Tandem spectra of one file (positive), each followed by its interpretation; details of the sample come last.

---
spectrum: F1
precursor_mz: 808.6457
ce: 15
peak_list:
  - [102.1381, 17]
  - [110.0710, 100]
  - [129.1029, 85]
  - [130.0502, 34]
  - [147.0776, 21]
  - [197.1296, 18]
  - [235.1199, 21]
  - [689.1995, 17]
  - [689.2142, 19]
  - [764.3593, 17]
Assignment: Fragments with one fitting formula: 130.0502 C5H8NO3+, 129.1029 C6H13N2O+, 110.0710 C5H8N3+. The spectrum may be mixed. Retention 840 s.

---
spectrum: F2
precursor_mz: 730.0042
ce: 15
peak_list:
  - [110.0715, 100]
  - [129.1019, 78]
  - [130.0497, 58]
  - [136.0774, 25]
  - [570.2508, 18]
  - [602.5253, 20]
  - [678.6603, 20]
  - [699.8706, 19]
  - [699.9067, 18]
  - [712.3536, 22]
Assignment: Fragments with one fitting formula: 130.0497 C5H8NO3+. The spectrum may be mixed. Retention 841 s.

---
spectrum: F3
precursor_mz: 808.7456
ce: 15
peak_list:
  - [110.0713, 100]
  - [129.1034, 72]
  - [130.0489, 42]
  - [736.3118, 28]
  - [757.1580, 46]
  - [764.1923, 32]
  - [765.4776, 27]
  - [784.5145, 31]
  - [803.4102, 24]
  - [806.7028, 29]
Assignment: Fragments with one fitting formula: 110.0713 C5H8N3+. The spectrum may be mixed. Retention 844 s.

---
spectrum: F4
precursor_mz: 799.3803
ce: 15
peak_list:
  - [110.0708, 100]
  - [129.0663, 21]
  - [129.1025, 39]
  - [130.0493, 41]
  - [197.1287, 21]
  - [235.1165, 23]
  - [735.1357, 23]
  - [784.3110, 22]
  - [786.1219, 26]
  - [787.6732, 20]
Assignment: Reads as multiply charged ion. This ion alone may not settle the call. (p = 0.90) The spectrum may be mixed. Retention 846 s.

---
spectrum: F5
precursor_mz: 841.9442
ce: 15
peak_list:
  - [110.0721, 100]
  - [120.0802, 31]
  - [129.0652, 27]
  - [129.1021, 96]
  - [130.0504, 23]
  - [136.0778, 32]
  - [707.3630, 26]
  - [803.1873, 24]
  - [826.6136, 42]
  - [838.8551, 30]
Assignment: Fragments with one fitting formula: 130.0504 C5H8NO3+, 129.0652 C5H9N2O2+, 120.0802 C8H10N+. The spectrum may be mixed. Retention 847 s.

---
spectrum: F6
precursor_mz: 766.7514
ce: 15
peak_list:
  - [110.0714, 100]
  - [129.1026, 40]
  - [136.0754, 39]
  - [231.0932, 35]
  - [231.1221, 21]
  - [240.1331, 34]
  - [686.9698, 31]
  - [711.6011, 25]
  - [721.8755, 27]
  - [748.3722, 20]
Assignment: Fragments with one fitting formula: 129.1026 C6H13N2O+, 110.0714 C5H8N3+. The spectrum may be mixed. Retention 847 s.

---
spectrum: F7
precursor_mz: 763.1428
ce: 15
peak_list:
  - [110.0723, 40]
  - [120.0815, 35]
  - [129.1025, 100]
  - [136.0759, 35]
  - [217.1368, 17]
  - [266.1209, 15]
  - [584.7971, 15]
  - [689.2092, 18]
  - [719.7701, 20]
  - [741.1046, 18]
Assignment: Fragments with one fitting formula: 129.1025 C6H13N2O+, 120.0815 C8H10N+. The spectrum may be mixed. Retention 855 s.

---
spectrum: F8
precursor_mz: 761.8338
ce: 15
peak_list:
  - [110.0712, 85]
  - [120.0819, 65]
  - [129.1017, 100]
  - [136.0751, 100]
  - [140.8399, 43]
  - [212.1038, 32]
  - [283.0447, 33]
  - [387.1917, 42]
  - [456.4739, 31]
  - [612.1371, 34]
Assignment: Fragments with one fitting formula: 110.0712 C5H8N3+. The spectrum may be mixed. Retention 857 s.

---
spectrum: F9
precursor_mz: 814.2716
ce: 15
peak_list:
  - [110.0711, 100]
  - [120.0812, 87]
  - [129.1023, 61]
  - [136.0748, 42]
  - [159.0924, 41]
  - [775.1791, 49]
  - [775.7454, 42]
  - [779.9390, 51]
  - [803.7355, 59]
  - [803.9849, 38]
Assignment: Fragments with one fitting formula: 120.0812 C8H10N+, 110.0711 C5H8N3+. The spectrum may be mixed. Retention 862 s.

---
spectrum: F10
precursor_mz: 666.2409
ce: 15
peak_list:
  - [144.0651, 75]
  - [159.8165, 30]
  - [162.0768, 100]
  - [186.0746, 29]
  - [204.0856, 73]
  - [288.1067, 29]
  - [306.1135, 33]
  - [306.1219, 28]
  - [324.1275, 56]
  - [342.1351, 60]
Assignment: Best ion formula, uncertain: C24H44NO20+. (p = 0.63) The spectrum may be mixed. Retention 870 s.
Peak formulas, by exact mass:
- m/z 144.0651 C6H10NO3+
- m/z 162.0768 C6H12NO4+
- m/z 288.1067 C12H18NO7+
- m/z 306.1135 C19H16NO3+
- m/z 342.1351 C19H20NO5+

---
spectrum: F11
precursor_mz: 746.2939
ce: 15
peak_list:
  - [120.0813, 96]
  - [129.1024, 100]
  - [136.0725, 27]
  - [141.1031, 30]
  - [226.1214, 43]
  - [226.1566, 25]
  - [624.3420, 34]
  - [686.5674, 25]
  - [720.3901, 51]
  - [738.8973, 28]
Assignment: Fragments with one fitting formula: 141.1031 C7H13N2O+, 120.0813 C8H10N+. The spectrum may be mixed. Retention 889 s.

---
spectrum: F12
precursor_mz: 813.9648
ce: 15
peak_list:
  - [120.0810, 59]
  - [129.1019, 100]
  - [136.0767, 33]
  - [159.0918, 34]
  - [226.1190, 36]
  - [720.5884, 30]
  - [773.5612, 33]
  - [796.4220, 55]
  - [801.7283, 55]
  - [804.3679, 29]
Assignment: Fragments with one fitting formula: 159.0918 C10H11N2+, 136.0767 C8H10NO+, 120.0810 C8H10N+. The spectrum may be mixed. Retention 891 s.

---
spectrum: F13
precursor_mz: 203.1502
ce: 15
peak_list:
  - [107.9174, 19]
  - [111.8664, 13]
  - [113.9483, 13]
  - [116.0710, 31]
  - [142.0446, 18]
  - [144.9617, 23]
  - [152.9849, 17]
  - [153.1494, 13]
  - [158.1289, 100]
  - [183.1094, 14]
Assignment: Composition C8H19N4O2+; not identified further. This scan alone may not settle the call. Some main peaks are unassigned, so the spectrum may be mixed. Retention 896 s.

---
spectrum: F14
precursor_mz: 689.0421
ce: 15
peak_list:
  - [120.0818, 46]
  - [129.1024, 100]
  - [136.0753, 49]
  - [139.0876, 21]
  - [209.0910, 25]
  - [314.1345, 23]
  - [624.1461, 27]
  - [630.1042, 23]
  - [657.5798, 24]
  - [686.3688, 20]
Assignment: Fragments with one fitting formula: 139.0876 C7H11N2O+, 120.0818 C8H10N+. The spectrum may be mixed. Retention 898 s.

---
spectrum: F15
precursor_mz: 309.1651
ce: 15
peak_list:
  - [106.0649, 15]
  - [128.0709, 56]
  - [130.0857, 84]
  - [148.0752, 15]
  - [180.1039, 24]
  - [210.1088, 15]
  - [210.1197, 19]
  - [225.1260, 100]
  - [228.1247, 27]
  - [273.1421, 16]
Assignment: Best ion formula, uncertain: C12H25N2O7+. This scan alone may not settle the call. (p = 0.84). Retention 898 s.
Peak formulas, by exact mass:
- m/z 106.0649 C7H8N+
- m/z 128.0709 C6H10NO2+
- m/z 130.0857 C6H12NO2+
- m/z 148.0752 C9H10NO+
- m/z 228.1247 C11H18NO4+ loss of CH7NO3

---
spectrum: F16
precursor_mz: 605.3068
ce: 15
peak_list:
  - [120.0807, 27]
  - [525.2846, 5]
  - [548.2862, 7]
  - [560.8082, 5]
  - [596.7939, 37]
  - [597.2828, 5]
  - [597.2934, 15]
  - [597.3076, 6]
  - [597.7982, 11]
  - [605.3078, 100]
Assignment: Reads as multiply charged ion. This ion alone may not settle the call. (p = 0.90) The spectrum may be mixed. Retention 907 s.

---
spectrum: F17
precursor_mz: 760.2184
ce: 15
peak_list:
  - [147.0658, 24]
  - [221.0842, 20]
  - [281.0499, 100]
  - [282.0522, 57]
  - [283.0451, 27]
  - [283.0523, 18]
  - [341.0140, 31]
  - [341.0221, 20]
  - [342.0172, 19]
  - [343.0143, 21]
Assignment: Reads as siloxane background ion. (p = 0.95) The spectrum may be mixed. Retention 909 s.

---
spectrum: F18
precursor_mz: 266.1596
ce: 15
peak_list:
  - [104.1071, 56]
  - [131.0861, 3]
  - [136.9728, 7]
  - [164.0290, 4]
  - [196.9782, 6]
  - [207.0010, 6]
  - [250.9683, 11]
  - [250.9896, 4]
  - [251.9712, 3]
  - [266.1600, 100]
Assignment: Best ion formula, uncertain: C11H24NO6+. This spectrum alone may not be enough to confirm it. (p = 0.69). Retention 918 s.
Peak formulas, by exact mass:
- m/z 131.0861 C10H11+
- m/z 266.1600 precursor

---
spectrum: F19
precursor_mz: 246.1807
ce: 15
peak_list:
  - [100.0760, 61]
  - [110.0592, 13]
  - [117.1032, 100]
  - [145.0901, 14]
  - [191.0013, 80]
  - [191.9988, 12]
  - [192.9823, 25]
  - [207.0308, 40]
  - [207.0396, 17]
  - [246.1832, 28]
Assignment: Fragments with one fitting formula: 117.1032 C5H13N2O+, 100.0760 C5H10NO+. Retention 921 s.

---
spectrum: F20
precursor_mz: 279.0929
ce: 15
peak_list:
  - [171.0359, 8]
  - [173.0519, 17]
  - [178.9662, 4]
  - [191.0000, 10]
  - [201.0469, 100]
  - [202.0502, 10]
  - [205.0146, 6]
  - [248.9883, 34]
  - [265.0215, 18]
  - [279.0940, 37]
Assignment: Tentatively Triphenylphosphine oxide, O=P(c1ccccc1)(c1ccccc1)c1ccccc1 or a related isomer (C18H15OP, [M+H]+). Class: Benzene and substituted derivatives. (p = 0.65). Retention 927 s.
Peak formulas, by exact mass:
- m/z 201.0469 C12H10OP+ loss of C6H6
- m/z 279.0940 precursor
Ranked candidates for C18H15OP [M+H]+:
- 28% Triphenylphosphine oxide, O=P(c1ccccc1)(c1ccccc1)c1ccccc1
- 7% 5-phenyl-8,9-dihydrobenzo[b]phosphindole 5-oxide, O=P1(c2ccccc2)C2=C(CCC=C2)c2ccccc21
- 5% 2-diphenylphosphanylphenol, Oc1ccccc1P(c1ccccc1)c1ccccc1
- 60% something else

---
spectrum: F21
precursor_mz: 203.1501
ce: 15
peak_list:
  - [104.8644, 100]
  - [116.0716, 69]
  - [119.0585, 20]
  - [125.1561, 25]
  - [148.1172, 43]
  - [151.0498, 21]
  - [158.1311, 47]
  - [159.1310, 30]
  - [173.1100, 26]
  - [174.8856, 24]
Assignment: Fragments with one fitting formula: 116.0716 C5H10NO2+. Retention 946 s.

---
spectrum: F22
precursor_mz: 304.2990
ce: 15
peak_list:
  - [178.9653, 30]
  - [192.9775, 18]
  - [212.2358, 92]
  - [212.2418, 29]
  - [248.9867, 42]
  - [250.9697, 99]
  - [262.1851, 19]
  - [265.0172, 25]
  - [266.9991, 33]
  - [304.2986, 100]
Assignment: Best ion formula, uncertain: C21H38N+. Some main peaks are unassigned, so the spectrum may be mixed. Retention 947 s.

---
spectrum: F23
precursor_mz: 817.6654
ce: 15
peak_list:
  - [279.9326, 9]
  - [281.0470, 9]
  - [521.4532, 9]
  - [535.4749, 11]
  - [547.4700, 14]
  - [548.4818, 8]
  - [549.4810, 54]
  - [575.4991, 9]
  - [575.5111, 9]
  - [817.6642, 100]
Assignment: Best ion formula, uncertain: C49H94KO6+. This ion alone may not settle the call. Retention 948 s.

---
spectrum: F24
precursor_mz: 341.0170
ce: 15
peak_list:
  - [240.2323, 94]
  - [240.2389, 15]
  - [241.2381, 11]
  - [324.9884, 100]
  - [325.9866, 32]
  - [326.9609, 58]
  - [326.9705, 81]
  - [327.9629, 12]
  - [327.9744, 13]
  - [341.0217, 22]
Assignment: Reads as inorganic or metal-containing ion. This scan alone may not settle the call. (p = 0.78). Retention 951 s.

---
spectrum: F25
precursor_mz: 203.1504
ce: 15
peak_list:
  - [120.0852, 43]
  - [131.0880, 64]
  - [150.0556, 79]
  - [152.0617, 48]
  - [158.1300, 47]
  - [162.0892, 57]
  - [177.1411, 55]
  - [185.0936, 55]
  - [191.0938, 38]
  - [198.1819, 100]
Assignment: Precursor loses CH3NO to 158.1300. Retention 981 s.

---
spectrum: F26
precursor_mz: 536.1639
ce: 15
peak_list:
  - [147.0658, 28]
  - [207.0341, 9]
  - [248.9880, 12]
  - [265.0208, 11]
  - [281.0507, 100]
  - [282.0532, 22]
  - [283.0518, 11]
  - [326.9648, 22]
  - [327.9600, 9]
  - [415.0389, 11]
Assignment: Reads as siloxane background ion. (p = 0.95). Retention 985 s.

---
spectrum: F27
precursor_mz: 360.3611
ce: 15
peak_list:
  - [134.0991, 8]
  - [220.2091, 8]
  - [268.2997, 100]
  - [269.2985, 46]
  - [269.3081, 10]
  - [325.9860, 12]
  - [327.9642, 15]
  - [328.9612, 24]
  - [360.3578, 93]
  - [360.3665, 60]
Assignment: Tentatively Cetalkonium, CCCCCCCCCCCCCCCC[N+](C)(C)Cc1ccccc1 or a related isomer (C25H46N, [M]+). Class: Benzene and substituted derivatives. (p = 0.56). Retention 1005 s.
Peak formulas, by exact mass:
- m/z 268.2997 C18H38N+ loss of C7H8
- m/z 360.3665 precursor
Ranked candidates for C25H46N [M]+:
- 56% Cetalkonium, CCCCCCCCCCCCCCCC[N+](C)(C)Cc1ccccc1
- 44% something else

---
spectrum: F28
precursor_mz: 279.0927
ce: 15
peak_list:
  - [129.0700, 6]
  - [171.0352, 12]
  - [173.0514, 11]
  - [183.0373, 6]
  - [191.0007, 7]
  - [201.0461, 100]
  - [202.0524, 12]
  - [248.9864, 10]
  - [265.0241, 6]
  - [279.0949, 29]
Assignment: [M+H]+ of C18H15OP; best candidate, uncertain: Triphenylphosphine oxide, O=P(c1ccccc1)(c1ccccc1)c1ccccc1. Class: Benzene and substituted derivatives. This scan alone may not settle the call. (p = 0.70). Retention 1014 s.
Peak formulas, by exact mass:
- m/z 201.0461 C12H10OP+ loss of C6H6
- m/z 279.0949 precursor
Ranked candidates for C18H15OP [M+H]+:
- 70% Triphenylphosphine oxide, O=P(c1ccccc1)(c1ccccc1)c1ccccc1
- 30% something else

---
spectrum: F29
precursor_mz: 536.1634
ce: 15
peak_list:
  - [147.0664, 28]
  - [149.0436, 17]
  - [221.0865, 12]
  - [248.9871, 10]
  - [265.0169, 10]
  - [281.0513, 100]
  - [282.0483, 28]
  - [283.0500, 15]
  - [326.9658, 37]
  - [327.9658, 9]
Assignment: Reads as siloxane background ion. (p = 0.95). Retention 1014 s.

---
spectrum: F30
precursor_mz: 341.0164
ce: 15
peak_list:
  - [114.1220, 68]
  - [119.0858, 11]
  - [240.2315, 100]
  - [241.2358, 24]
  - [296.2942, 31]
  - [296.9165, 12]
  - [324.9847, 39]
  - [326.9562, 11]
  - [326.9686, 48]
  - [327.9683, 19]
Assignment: Fragments with one fitting formula: 119.0858 C9H11+. Retention 1017 s.

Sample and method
Instrument: Waters SYNAPT G2-S
